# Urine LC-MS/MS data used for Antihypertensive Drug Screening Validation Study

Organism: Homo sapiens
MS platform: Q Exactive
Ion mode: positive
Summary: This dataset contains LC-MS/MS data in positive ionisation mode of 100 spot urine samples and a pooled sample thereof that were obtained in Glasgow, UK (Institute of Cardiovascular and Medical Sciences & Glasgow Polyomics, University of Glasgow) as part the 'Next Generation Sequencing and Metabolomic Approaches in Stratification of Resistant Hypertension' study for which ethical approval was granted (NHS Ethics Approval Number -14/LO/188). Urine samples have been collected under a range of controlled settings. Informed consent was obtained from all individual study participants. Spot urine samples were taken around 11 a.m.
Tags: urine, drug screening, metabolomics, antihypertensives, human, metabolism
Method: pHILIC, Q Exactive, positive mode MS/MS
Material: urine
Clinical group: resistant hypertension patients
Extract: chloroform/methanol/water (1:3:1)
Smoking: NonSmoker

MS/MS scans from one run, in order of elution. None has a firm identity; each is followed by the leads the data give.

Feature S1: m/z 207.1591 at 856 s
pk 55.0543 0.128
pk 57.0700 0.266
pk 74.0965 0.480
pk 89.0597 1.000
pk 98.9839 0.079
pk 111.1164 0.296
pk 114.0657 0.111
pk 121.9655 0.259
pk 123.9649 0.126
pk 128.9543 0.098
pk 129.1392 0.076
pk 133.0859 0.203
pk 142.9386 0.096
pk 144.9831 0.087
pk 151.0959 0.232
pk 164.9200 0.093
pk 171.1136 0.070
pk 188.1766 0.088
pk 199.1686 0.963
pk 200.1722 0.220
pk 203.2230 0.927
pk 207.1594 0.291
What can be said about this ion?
By mass alone: 133.0859 C6H13O3+, 89.0597 C4H9O2+, 74.0965 C4H12N+, 57.0700 C4H9+. Often a marker: 133.0859 (polyethylene glycol unit), 89.0597 (polyethylene glycol unit); isomers are possible. Formula: undetermined. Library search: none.

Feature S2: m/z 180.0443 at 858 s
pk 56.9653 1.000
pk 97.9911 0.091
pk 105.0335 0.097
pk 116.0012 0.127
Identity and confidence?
Likely calcium adduct ion: CaC6H10N3O+. Confidence 0.90.

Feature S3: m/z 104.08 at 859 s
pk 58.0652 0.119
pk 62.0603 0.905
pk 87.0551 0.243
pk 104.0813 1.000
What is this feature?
By mass alone: 87.0551 C3H7N2O+, 58.0652 C3H8N+. Formula: undetermined. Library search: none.
